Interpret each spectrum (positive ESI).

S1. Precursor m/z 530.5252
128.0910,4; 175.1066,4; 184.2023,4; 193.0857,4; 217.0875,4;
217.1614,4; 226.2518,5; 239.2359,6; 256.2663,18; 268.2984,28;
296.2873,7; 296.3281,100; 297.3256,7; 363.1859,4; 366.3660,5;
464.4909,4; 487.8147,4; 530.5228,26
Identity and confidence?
Best ion formula, uncertain: C34H69NNaO+. This ion alone may not settle the call. Eluted at 9.7 min.

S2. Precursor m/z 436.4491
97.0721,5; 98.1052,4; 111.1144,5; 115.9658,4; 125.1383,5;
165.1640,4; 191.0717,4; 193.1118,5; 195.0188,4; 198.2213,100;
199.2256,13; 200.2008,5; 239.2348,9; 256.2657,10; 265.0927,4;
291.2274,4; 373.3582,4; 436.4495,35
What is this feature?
Formula candidates: C29H58NO+ (37% of fragment height). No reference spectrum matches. Eluted at 9.8 min.

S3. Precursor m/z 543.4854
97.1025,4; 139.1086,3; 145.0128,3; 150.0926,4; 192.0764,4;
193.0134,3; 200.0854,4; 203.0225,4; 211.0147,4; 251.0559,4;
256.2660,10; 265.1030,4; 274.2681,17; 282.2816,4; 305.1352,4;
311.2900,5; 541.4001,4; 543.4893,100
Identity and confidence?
Small ions: 97.1025 C7H13+. Formula candidates: C35H63N2O2+ (40% of fragment height). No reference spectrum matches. Eluted at 9.8 min.

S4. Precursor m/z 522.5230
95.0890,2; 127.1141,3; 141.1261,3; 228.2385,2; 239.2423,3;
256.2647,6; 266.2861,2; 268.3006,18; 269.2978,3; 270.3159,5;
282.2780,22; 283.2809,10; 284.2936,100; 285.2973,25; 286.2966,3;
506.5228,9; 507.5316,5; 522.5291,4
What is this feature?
Best ion formula, uncertain: C34H68NO2+. Estimated probability 0.79. Eluted at 9.8 min.
Peak assignments: 256.2647: C16H34NO+ | 268.3006: C18H38N+ | 270.3159: C18H40N+ | 282.2780: C18H36NO+ | 284.2936: C18H38NO+ | 522.5291: precursor

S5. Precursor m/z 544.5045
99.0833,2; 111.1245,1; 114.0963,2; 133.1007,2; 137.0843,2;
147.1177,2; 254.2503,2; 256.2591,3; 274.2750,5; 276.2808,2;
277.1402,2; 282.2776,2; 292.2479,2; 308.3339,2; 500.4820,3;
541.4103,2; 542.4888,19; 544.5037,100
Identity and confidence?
Best ion formula, uncertain: C34H67NNaO2+. This ion alone may not settle the call. Eluted at 9.9 min.

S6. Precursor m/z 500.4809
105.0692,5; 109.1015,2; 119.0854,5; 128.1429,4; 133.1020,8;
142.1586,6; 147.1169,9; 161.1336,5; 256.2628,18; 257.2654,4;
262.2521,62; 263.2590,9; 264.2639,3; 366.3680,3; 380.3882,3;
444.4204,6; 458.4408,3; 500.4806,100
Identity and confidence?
Formula candidates: C34H62NO+ (74% of fragment height). Top candidate: [M+H]+ of C34H61NO. Under C34H62NO+: fragments: 458.4408 C31H56NO+, 444.4204 C30H54NO+, 380.3882 C25H50NO+, 262.2521 C18H32N+, 256.2628 C16H34NO+, 161.1336 C12H17+, 147.1169 C11H15+, 142.1586 C9H20N+, 133.1020 C10H13+, 128.1429 C8H18N+, 119.0854 C9H11+, 105.0692 C8H9+. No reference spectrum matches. Eluted at 9.9 min.

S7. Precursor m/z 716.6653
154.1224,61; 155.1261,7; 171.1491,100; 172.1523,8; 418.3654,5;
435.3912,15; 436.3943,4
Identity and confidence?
Formula candidates: C45H86N3O3+ (68% of fragment height). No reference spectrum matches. Eluted at 9.9 min.

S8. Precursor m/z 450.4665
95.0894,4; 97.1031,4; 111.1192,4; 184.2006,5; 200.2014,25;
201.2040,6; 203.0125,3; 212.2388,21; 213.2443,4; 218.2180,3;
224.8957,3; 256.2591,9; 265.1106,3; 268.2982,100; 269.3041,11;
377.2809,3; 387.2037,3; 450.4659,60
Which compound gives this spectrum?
C30H60NO+; most likely C30H59NO as [M+H]+. No structure assigned. Estimated probability 0.80. Eluted at 10.0 min.
Ranked candidates for C30H59NO [M+H]+: 0.20 N-[(Z)-octadec-9-enyl]dodecanamide, CCCCCCCCC=CCCCCCCCCNC(=O)CCCCCCCCCCC | 0.80 none of these
Peak assignments: 200.2014: C12H26NO+ | 212.2388: C14H30N+ | 268.2982: C18H38N+ | 450.4659: precursor

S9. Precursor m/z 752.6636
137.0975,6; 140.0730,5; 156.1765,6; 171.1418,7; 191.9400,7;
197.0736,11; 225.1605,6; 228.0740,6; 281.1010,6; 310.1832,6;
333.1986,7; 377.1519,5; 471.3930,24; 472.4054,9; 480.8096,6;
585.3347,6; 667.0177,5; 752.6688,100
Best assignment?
Small ions: 156.1765 C10H22N+, 137.0975 C9H13O+. No confident formula. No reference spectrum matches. Eluted at 10.1 min.

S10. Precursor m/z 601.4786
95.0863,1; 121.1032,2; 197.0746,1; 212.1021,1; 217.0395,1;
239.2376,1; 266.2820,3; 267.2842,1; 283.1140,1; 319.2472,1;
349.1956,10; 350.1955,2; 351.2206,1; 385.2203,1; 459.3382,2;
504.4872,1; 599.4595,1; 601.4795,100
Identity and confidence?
Small ions: 95.0863 C7H11+. No confident formula. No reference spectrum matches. Eluted at 10.2 min.

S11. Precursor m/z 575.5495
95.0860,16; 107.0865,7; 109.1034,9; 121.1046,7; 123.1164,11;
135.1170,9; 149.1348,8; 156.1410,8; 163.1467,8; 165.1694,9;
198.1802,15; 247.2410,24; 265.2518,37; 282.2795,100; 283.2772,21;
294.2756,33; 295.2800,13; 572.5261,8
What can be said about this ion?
Tentatively N-[[[(E)-octadec-9-enoyl]amino]methyl]octadec-9-enamide, CCCCCCCCC=CCCCCCCCC(=O)NCNC(=O)CCCCCCCC=CCCCCCCCC or a related isomer (C37H70N2O2, [M+H]+). Estimated probability 0.69. Eluted at 10.5 min.
Ranked candidates for C37H70N2O2 [M+H]+: 0.69 N-[[[(E)-octadec-9-enoyl]amino]methyl]octadec-9-enamide, CCCCCCCCC=CCCCCCCCC(=O)NCNC(=O)CCCCCCCC=CCCCCCCCC | 0.31 none of these
Peak assignments: 95.0860: C7H11+ | 107.0865: C8H11+ | 123.1164: C9H15+ | 135.1170: C10H15+ | 265.2518: C18H33O+ | 282.2795: C18H36NO+ | 283.2772: C17H35N2O+

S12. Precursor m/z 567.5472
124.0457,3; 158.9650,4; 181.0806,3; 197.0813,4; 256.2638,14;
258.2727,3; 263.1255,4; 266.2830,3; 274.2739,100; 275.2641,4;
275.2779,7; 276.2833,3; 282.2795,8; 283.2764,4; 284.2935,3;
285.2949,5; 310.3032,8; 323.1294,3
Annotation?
Formula candidates: C35H71N2O3+ (48% of fragment height). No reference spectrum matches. Eluted at 10.6 min.

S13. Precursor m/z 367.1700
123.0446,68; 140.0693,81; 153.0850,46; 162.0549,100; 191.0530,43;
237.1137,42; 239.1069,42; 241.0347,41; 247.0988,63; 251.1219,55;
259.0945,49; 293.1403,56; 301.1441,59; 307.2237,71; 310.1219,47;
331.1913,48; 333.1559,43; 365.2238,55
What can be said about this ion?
Best ion formula, uncertain: C17H28NaO7+. The call may need more than this one scan. Much of the strong signal is not assigned to this ion. Eluted at 10.6 min.

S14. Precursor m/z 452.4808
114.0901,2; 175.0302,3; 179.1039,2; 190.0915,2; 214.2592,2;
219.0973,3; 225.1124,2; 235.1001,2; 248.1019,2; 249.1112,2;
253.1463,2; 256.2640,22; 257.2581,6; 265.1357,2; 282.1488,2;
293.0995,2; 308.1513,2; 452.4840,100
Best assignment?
C30H62NO+; most likely C30H61NO as [M+H]+. No structure assigned. Estimated probability 0.74. Eluted at 10.6 min.
Ranked candidates for C30H61NO [M+H]+: 0.45 N-tetradecylhexadecanamide, CCCCCCCCCCCCCCCC(=O)NCCCCCCCCCCCCCC | 0.04 N,N-di(tetradecyl)acetamide, CCCCCCCCCCCCCCN(CCCCCCCCCCCCCC)C(C)=O | 0.51 none of these
Peak assignments: 256.2640: C16H34NO+ | 452.4840: precursor

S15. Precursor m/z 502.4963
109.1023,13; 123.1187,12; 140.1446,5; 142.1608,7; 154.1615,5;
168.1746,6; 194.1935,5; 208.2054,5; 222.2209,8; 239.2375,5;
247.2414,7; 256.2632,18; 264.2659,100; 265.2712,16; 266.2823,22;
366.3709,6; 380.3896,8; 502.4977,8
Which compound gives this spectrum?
Small ions: 168.1746 C11H22N+, 142.1608 C9H20N+, 109.1023 C8H13+. No confident formula. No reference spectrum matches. Eluted at 10.7 min.

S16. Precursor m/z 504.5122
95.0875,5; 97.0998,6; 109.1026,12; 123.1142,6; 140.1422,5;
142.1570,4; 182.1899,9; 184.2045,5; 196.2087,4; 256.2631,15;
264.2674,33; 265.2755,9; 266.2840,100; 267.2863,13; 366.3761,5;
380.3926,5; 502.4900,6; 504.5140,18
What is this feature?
C34H66NO+; most likely C34H65NO as [M+H]+. No structure assigned. Estimated probability 0.73. Eluted at 10.7 min.
Ranked candidates: 0.16 N-[(9Z,12Z)-octadeca-9,12-dienyl]hexadecanamide, CCCCCC=CCC=CCCCCCCCCNC(=O)CCCCCCCCCCCCCCC as [M+H]+ | 0.09 N-[(E,2S,3R)-3-hydroxyoctadec-4-en-2-yl]hexadecanamide, CCCCCCCCCCCCCC=CC(O)C(C)NC(=O)CCCCCCCCCCCCCCC as [M+H-H2O]+ | 0.75 none of these
Peak assignments: 109.1026: C8H13+ | 182.1899: C12H24N+ | 256.2631: C16H34NO+ | 264.2674: C18H34N+ | 266.2840: C18H36N+ | 366.3761: C24H48NO+ | 380.3926: C25H50NO+ | 504.5140: precursor

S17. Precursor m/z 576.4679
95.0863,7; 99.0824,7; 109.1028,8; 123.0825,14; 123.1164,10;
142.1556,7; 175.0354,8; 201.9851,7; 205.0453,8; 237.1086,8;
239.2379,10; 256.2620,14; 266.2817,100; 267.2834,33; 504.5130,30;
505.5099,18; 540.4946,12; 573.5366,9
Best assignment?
Losses from the precursor: HCl to 540.4946. Small ions: 109.1028 C8H13+, 95.0863 C7H11+. No confident formula. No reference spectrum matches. Eluted at 10.8 min.

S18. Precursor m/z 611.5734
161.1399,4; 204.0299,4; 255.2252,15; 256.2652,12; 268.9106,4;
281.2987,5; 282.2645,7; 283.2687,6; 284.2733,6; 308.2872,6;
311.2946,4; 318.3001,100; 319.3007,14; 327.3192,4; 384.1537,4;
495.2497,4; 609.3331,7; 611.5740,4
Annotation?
Formula candidates: C37H75N2O4+ (46% of fragment height). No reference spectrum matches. Eluted at 10.8 min.

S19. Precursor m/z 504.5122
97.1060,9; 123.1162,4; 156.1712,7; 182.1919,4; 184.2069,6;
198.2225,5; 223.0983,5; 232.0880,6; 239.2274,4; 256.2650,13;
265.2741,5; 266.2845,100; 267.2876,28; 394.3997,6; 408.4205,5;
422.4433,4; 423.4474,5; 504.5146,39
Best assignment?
Best ion formula, uncertain: C34H66NO+. Estimated probability 0.57. Eluted at 11.3 min.
Ranked candidates: 0.37 N-[(9Z,12Z)-octadeca-9,12-dienyl]hexadecanamide, CCCCCC=CCC=CCCCCCCCCNC(=O)CCCCCCCCCCCCCCC as [M+H]+ | 0.07 N-[(E,2S,3R)-3-hydroxyoctadec-4-en-2-yl]hexadecanamide, CCCCCCCCCCCCCC=CC(O)C(C)NC(=O)CCCCCCCCCCCCCCC as [M+H-H2O]+ | 0.56 none of these
Peak assignments: 123.1162: C9H15+ | 182.1919: C12H24N+ | 184.2069: C12H26N+ | 198.2225: C13H28N+ | 256.2650: C16H34NO+ | 266.2845: C18H36N+ | 408.4205: C27H54NO+ | 504.5146: precursor

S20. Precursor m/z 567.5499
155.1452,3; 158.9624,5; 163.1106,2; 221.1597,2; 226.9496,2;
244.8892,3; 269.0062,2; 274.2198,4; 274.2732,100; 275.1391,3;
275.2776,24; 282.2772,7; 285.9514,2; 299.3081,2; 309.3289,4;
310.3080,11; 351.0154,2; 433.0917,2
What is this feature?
Formula candidates: C35H71N2O3+ (36% of fragment height). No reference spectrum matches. Eluted at 11.4 min.

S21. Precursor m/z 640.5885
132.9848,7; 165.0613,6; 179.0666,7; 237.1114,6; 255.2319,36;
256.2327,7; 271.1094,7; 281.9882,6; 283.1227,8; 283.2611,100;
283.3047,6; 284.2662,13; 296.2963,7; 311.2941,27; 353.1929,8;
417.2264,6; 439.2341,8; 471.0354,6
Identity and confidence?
Best ion formula, uncertain: C39H78NO5+. Eluted at 11.4 min.

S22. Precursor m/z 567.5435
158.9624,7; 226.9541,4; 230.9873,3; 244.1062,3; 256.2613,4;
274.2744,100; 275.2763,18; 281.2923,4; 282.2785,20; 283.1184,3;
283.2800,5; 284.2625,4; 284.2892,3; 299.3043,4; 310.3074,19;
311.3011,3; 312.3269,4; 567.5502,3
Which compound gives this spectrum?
Formula candidates: C35H71N2O3+ (46% of fragment height). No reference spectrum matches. Eluted at 11.5 min.

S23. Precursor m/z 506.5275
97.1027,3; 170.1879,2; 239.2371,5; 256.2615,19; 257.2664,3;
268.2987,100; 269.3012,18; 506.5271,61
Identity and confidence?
Tentatively N-[(Z)-octadec-9-enyl]hexadecanamide, CCCCCCCCC=CCCCCCCCCNC(=O)CCCCCCCCCCCCCCC or a related isomer (C34H67NO, [M+H]+). Likely class: Fatty Acyls. Estimated probability 0.60. Eluted at 11.5 min.
Ranked candidates for C34H67NO [M+H]+: 0.60 N-[(Z)-octadec-9-enyl]hexadecanamide, CCCCCCCCC=CCCCCCCCCNC(=O)CCCCCCCCCCCCCCC | 0.40 none of these
Peak assignments: 239.2371: C16H31O+ | 268.2987: C18H38N+ | 506.5271: precursor

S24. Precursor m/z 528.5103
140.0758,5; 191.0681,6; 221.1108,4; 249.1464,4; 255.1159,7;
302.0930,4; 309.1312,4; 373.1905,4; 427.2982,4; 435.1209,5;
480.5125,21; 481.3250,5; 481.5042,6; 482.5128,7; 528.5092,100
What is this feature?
Ion formula C34H67NNaO+; adduct and structure open. This ion alone may not settle the call. Eluted at 11.5 min.

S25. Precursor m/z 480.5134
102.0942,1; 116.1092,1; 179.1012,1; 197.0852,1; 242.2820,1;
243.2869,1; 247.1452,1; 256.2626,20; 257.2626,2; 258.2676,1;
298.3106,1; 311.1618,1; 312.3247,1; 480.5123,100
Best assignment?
Tentatively N-hexadecylhexadecanamide, CCCCCCCCCCCCCCCCNC(=O)CCCCCCCCCCCCCCC or a related isomer (C32H65NO, [M+H]+). Estimated probability 0.58. Eluted at 11.5 min.
Ranked candidates for C32H65NO [M+H]+: 0.58 N-hexadecylhexadecanamide, CCCCCCCCCCCCCCCCNC(=O)CCCCCCCCCCCCCCC | 0.42 none of these
Peak assignments: 256.2626: C16H34NO+ | 312.3247: C20H42NO+ | 480.5123: precursor

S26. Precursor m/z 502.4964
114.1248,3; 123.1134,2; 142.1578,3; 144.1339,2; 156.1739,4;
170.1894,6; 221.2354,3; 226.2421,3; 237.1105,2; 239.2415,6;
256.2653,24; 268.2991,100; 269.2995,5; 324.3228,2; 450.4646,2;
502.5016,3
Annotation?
Tentatively N-hexadecylhexadecanamide, CCCCCCCCCCCCCCCCNC(=O)CCCCCCCCCCCCCCC or a related isomer (C32H65NO, [M+Na]+). This ion alone may not settle the call. Estimated probability 0.50. Eluted at 11.6 min.
Peak assignments: 170.1894: C11H24N+ | 256.2653: C16H34NO+ | 268.2991: C18H38N+ | 502.5016: precursor

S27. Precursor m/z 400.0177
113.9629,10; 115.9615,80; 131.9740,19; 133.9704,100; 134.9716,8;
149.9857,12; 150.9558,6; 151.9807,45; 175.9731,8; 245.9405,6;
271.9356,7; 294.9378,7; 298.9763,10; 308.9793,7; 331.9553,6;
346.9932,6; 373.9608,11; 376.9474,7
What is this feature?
Reads as inorganic or metal-containing ion. Estimated probability 0.80. Eluted at 13.1 min.

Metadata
Source: Bacillus subtilis
Acquired on: maXis
Sample metadata: strain: EA-CB0015; run type: standard
Data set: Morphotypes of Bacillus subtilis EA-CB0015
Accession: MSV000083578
